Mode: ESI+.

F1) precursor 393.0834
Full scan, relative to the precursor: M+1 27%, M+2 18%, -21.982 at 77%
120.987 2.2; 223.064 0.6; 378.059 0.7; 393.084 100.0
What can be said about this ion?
Reads as inorganic or metal-containing ion. A better scan would help confirm this. Confidence 0.78. RT 0.9 min. Energy setting: 35.

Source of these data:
Species: Homo sapiens
MS platform: Thermo Orbitrap Fusion Lumos Tribrid
Sample metadata: material: pre-infusion CD19 CAR-T cells; method: reversed-phase positive mode; clinical group: leukemia; sample source: CAR-T cells; outcome: Short term responders
Project: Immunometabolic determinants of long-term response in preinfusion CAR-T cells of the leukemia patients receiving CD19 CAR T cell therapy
